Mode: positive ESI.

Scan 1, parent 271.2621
83.0859 16 C6H11+ loss of C11H24O2
97.0640 10 C6H9O+ loss of C11H26O
99.0800 17 C6H11O+ loss of C11H24O
157.1202 10 C9H17O2+ loss of C8H18
173.1500 6
189.9374 11
252.1952 5
255.2075 6
271.2618 100 C17H35O2+ precursor
Assignment: Ion formula probably C17H35O2+. Confidence 0.51. RT 7.9 min.

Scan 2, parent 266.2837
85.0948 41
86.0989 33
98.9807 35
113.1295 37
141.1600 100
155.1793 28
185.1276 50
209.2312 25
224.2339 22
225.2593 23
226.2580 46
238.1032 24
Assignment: Ion formula probably C18H36N+. Another ion of the same compound would help confirm this. Some main peaks are unassigned, so the spectrum may be mixed. RT 8.0 min.

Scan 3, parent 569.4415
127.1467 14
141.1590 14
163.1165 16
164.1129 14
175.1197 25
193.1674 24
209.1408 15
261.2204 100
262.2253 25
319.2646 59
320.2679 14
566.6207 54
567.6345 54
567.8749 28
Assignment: Small ions: 127.1467 C9H19+. RT 8.2 min.

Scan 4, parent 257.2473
109.0993 4 C8H13+ loss of C8H20O2
117.0890 22 C6H13O2+ loss of C10H20
121.1044 5
139.1117 7 C9H15O+ loss of C7H18O
149.0452 4
191.1768 3
211.2202 7
215.8938 4
229.2156 86 C14H29O2+ loss of C2H4
230.2224 22
238.1801 5
247.2248 33
248.2386 5
257.2475 100 C16H33O2+ precursor
Assignment: Tentatively Ethyl myristate, CCCCCCCCCCCCCC(=O)OCC or a related isomer (C16H32O2, [M+H]+). Confidence 0.66. RT 8.3 min.
Ranked candidates for C16H32O2 [M+H]+: Ethyl myristate, CCCCCCCCCCCCCC(=O)OCC, p=0.66; other, p=0.34

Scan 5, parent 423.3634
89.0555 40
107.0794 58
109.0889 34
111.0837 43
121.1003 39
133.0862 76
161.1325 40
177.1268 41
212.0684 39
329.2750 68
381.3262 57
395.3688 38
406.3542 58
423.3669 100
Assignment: Mass differences fit CO to 395.3688. RT 8.4 min.

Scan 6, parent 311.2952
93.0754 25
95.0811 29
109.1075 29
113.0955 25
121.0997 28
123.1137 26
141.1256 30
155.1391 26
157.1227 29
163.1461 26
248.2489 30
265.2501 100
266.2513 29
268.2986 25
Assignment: Tentative formulas, best first: C20H39O2+ (score 0.38, explains 40%). RT 8.8 min.

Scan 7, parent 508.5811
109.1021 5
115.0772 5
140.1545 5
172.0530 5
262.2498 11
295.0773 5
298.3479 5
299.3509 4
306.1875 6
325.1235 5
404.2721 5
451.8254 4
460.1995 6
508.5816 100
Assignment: Ion formula probably C35H74N+. RT 8.9 min.

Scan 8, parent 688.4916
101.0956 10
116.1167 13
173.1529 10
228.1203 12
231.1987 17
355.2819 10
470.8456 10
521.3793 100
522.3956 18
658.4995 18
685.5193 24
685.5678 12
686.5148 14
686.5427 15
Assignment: Small ions: 116.1167 C5H14N3+. RT 9.3 min.

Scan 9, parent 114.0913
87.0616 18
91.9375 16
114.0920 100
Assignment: Ion formula probably C6H12NO+. Possibly formed in the source. RT 9.6 min.

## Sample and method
Species: Homo sapiens
MS platform: maXis
Preparation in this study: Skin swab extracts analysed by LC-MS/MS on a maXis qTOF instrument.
Material: skin swab extract
Project: skin swabs
Tags: skin swabs, lesions
